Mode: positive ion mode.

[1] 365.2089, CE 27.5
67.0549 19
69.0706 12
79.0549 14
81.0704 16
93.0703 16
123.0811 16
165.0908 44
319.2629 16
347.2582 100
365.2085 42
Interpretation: By mass alone: 123.0811 C8H11O+, 93.0703 C7H9+, 81.0704 C6H9+. Formula: undetermined. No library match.

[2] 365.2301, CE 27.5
81.0705 1 C6H9+
93.0704 1 C7H9+
105.0704 1 C8H9+
125.0574 1 C5H10NaO2+
195.0992 1 C9H16NaO3+
263.1254 4 C13H20NaO4+
347.2774 3
365.2299 100 C19H34NaO5+ precursor
Interpretation: Tentative composition C19H34NaO5+.
Ranked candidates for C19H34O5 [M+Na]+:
  13-Hydroxy-9-methoxy-10-oxo-11-octadecenoic acid, CCCCCC(O)C=CC(=O)C(CCCCCCCC(=O)O)OC 0.14
  other 0.86

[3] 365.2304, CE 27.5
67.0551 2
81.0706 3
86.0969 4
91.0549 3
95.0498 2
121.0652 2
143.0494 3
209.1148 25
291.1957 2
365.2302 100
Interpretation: By mass alone: 121.0652 C8H9O+, 86.0969 C5H12N+. Formula: undetermined. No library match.

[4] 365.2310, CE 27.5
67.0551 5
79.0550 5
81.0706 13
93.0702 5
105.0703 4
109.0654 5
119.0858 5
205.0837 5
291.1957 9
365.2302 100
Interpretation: By mass alone: 119.0858 C9H11+, 109.0654 C7H9O+, 105.0703 C8H9+, 93.0702 C7H9+. Formula: undetermined. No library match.

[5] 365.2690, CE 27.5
57.0708 16 C4H9+
85.0655 9 C5H9O+
95.0861 4 C7H11+
123.0808 4 C8H11O+
152.0835 6 C9H12O2+•
155.0105 4
165.0913 8 C10H13O2+
263.2006 9 C17H27O2+
347.2582 21 C22H35O3+
365.2689 100 C22H37O4+ precursor
Interpretation: Ion C22H37O4+, likely [M+H]+ of C22H36O4; structure open.

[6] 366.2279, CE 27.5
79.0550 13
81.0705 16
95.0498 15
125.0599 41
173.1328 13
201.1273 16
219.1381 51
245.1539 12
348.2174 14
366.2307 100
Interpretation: Neutral losses: H2O to 348.2174. By mass alone: 173.1328 C13H17+, 125.0599 C7H9O2+, 95.0498 C6H7O+. Formula: undetermined. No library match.

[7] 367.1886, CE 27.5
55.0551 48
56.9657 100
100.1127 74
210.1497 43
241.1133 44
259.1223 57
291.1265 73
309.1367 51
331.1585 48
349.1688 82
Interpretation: By mass alone: 100.1127 C6H14N+. Formula: undetermined. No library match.

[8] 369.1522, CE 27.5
85.0292 1 C4H5O2+
136.0760 1
145.0286 1 C9H5O2+
147.0441 1 C9H7O2+
177.0544 1 C10H9O3+
207.0998 1 C10H16NaO3+
255.0949 1
256.0983 1
310.0947 1
369.1516 100 C16H26NaO8+ precursor
Interpretation: Tentative composition C16H26NaO8+.

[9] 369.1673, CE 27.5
55.0550 1 C4H7+
79.0548 2 C6H7+
81.0705 3 C6H9+
91.0547 1 C7H7+
105.0338 1 C7H5O+
105.0703 1 C8H9+
119.0860 1 C9H11+
137.0595 1 C8H9O2+
277.1794 1 C17H25O3+
369.1672 100 C20H26NaO5+ precursor
Interpretation: Tentative composition C20H26NaO5+.

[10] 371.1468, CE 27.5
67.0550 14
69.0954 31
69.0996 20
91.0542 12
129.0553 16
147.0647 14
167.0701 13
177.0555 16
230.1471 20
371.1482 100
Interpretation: By mass alone: 91.0542 C7H7+. Commonly read as 91.0542 (benzyl or tropylium), though other structures fit. Formula: undetermined. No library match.

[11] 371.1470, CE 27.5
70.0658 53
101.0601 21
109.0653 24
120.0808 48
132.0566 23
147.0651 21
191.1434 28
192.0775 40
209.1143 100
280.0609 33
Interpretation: By mass alone: 120.0808 C8H10N+, 109.0653 C7H9O+, 101.0601 C5H9O2+. Commonly read as 120.0808 (phenylalanine immonium), though other structures fit. Formula: undetermined. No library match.

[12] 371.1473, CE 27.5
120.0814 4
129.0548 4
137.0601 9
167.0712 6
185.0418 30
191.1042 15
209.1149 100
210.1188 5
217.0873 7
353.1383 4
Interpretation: By mass alone: 137.0601 C8H9O2+. Formula: undetermined. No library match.

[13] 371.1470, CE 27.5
55.0551 14 C4H7+
85.0289 17 C4H5O2+
95.0497 46 C6H7O+
98.9759 13
100.1125 19
133.1018 22 C10H13+
153.0912 16 C9H13O2+
191.1429 16 C13H19O+
209.1532 15 C13H21O2+
371.1490 100 C19H24NaO6+ precursor
Interpretation: Tentative composition C19H24NaO6+.

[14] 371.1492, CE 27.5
137.0599 35 C8H9O2+
167.0707 16 C9H11O3+
187.0756 11 C12H11O2+
210.1101 100
217.0860 28 C13H13O3+
247.0965 14 C14H15O4+
285.0761 13 C16H13O5+
300.0984 10
321.1116 14 C20H17O4+
353.1383 30 C21H21O5+
Interpretation: The ion is C21H23O6+.

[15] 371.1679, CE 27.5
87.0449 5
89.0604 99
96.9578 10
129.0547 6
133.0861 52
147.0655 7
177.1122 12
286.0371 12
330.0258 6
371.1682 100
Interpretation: By mass alone: 147.0655 C6H11O4+, 133.0861 C6H13O3+, 129.0547 C6H9O3+, 89.0604 C4H9O2+. Commonly read as 133.0861 (polyethylene glycol unit), 89.0604 (polyethylene glycol unit), though other structures fit. Tentative formulas, best first: C16H28NaO8+ 0.22. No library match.

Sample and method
Organism listed for the study: Sagittaria trifolia
MS platform: Q Exactive
Data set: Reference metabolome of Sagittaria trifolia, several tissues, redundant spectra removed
